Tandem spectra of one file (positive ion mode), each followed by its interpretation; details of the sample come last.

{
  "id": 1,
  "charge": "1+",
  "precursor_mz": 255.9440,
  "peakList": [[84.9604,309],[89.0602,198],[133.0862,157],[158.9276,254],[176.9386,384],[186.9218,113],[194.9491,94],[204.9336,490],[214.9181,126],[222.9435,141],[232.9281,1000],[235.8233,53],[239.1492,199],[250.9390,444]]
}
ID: Likely inorganic or metal-containing ion. Confidence 0.80. tR 2.9 min.

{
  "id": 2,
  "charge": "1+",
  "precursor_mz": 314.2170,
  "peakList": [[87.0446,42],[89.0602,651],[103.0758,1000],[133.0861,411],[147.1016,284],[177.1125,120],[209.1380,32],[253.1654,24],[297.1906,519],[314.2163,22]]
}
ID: [M+NH4]+ of C13H28O7, probably hexaethylene glycol monomethyl ether, COCCOCCOCCOCCOCCOCCO. Likely class: Organooxygen compounds. Confidence 0.80. tR 3.6 min.
Candidates for C13H28O7 [M+NH4]+, with the chance of each: hexaethylene glycol monomethyl ether, COCCOCCOCCOCCOCCOCCO (80%); other (20%)
Annotated peaks: 87.0446: C4H7O2+; 89.0602: C4H9O2+; 103.0758: C5H11O2+; 133.0861: C6H13O3+ (C7H19NO4 lost); 147.1016: C7H15O3+ (C6H17NO4 lost); 314.2163: precursor

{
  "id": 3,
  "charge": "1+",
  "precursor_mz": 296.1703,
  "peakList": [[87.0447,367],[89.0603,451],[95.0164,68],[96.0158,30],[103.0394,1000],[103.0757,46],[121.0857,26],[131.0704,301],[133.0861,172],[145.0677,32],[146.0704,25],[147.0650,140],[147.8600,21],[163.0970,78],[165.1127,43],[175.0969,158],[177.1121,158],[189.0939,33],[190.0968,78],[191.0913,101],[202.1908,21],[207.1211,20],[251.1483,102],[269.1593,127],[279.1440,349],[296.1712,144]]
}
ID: [M+NH4]+ of C12H22O7; best candidate, uncertain: 1,4,7,10,13,16-hexaoxacyclooctadecan-2-one, O=C1COCCOCCOCCOCCOCCO1. Confidence 0.66. tR 3.6 min.
Candidates for C12H22O7 [M+NH4]+, with the chance of each: 1,4,7,10,13,16-hexaoxacyclooctadecan-2-one, O=C1COCCOCCOCCOCCOCCO1 (66%); other (34%)
Annotated peaks: 87.0447: C4H7O2+; 89.0603: C4H9O2+; 103.0394: C4H7O3+ (C8H19NO4 lost); 103.0757: C5H11O2+ (C7H15NO5 lost); 131.0704: C6H11O3+ (C6H15NO4 lost); 133.0861: C6H13O3+ (C6H13NO4 lost); 147.0650: C6H11O4+ (C6H15NO3 lost); 163.0970: C7H15O4+ (C5H11NO3 lost); 165.1127: C7H17O4+ (C5H9NO3 lost); 175.0969: C8H15O4+ (C4H11NO3 lost); 177.1121: C8H17O4+ (C4H9NO3 lost); 191.0913: C8H15O5+ (C4H11NO2 lost); 279.1440: C12H23O7+ (NH3 lost); 296.1712: precursor

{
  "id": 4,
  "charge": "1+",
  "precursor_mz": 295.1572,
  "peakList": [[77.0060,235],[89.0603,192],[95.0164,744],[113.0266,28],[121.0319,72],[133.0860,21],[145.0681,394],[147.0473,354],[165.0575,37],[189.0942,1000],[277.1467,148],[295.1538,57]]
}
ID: Precursor loses H2O to 277.1467. Fragments with one fitting formula: 89.0603 C4H9O2+. Commonly read as 89.0603 (polyethylene glycol unit), though other structures fit. tR 3.7 min.

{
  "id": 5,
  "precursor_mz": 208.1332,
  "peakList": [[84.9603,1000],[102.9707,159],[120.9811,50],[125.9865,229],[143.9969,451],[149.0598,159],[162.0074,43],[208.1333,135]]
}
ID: Ion formula probably C12H18NO2+. Some main peaks are unassigned, so the spectrum may be mixed. tR 2.3 min.

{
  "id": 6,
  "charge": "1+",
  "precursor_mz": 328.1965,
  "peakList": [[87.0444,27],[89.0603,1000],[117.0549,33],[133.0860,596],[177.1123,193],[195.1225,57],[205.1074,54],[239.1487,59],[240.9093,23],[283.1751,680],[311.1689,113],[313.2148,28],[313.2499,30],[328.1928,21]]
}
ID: [M+NH4]+ of C13H26O8, probably O=COCCOCCOCCOCCOCCOCCO. Likely class: Carboxylic acids and derivatives. Confidence 0.73. tR 3.7 min.
Candidates for C13H26O8 [M+NH4]+, with the chance of each: O=COCCOCCOCCOCCOCCOCCO (73%); other (27%)
Annotated peaks: 89.0603: C4H9O2+; 133.0860: C6H13O3+ (C7H17NO5 lost); 177.1123: C8H17O4+ (C5H13NO4 lost); 195.1225: C8H19O5+ (C5H11NO3 lost)

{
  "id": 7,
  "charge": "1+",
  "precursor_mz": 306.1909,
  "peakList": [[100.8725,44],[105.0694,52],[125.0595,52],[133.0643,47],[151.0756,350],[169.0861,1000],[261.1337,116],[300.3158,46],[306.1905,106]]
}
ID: Candidate ion formulas, none certain: C14H28NO6+ (score 0.13, explains 31%). Precursor loses C2H7N to 261.1337. tR 3.1 min.

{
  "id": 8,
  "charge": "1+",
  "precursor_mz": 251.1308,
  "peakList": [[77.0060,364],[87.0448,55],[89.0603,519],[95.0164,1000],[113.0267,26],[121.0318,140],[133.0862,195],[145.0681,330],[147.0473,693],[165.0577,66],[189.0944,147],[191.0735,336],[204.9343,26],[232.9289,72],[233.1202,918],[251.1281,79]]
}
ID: Precursor loses H2O to 233.1202. Fragments with one fitting formula: 133.0862 C6H13O3+, 89.0603 C4H9O2+, 87.0448 C4H7O2+. Commonly read as 133.0862 (polyethylene glycol unit), 89.0603 (polyethylene glycol unit), though other structures fit. tR 3.3 min.

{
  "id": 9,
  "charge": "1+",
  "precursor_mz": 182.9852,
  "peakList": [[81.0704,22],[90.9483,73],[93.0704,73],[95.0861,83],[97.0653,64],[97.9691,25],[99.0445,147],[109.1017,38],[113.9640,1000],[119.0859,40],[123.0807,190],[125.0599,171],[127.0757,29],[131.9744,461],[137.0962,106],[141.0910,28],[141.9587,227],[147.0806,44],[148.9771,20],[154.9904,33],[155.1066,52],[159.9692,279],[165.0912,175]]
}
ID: Reads as iron adduct ion (FeC5H7N2O2+). Confidence 0.93. tR 3.2 min.

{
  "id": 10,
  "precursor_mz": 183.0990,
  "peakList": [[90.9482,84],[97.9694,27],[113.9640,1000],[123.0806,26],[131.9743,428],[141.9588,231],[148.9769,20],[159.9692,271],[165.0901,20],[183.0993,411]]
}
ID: Likely inorganic or metal-containing ion. Confidence 0.80. tR 2.4 min.

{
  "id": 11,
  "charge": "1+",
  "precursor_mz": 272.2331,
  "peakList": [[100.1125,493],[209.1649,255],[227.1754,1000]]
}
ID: Precursor loses C2H7N to 227.1754. Fragments with one fitting formula: 100.1125 C6H14N+. tR 2.9 min.

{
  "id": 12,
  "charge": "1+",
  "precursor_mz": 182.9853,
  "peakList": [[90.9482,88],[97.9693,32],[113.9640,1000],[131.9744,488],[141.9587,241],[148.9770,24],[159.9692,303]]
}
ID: Likely inorganic or metal-containing ion. Confidence 0.80. tR 1.6 min.

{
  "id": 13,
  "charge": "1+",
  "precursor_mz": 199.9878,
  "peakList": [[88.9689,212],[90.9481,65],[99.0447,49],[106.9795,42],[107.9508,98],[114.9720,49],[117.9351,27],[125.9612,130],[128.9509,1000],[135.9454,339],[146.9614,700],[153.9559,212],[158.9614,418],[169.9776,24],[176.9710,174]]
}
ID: Likely inorganic or metal-containing ion. Confidence 0.80. tR 2.4 min.

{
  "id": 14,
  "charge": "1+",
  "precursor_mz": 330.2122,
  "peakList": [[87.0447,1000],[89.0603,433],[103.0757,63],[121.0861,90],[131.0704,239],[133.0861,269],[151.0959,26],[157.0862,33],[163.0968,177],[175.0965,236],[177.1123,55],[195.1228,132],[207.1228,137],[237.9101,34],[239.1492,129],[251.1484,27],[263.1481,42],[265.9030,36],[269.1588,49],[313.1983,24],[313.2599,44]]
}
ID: C13H32NO8+; most likely C13H28O8 as [M+NH4]+. No structure assigned. Likely class: Organooxygen compounds. Confidence 0.81. tR 3.1 min.
Candidates for C13H28O8 [M+NH4]+, with the chance of each: OCCOCCOCCOCCOCCOCC(O)CO (6%); COC(O)COCCOCCOCCOCCOCCO (5%); other (89%)
Annotated peaks: 87.0447: C4H7O2+; 89.0603: C4H9O2+; 103.0757: C5H11O2+; 121.0861: C5H13O3+; 131.0704: C6H11O3+ (C7H21NO5 lost); 133.0861: C6H13O3+ (C7H19NO5 lost); 163.0968: C7H15O4+ (C6H17NO4 lost); 175.0965: C8H15O4+ (C5H17NO4 lost); 177.1123: C8H17O4+ (C5H15NO4 lost); 195.1228: C8H19O5+ (C5H13NO3 lost); 239.1492: C10H23O6+ (C3H9NO2 lost)

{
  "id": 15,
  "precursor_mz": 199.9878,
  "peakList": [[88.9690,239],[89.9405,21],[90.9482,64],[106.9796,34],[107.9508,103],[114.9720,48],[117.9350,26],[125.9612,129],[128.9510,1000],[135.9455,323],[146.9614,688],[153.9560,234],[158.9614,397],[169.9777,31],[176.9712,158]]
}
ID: Likely inorganic or metal-containing ion. Confidence 0.80. tR 3.3 min.

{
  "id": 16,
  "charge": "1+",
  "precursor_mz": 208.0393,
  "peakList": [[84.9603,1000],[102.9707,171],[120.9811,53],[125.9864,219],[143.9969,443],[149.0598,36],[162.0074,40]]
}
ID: Reads as calcium adduct ion (CaC7H10N3O2+). Confidence 0.80. tR 2.8 min.

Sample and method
MS platform: Q Exactive
Run type: blank
Project: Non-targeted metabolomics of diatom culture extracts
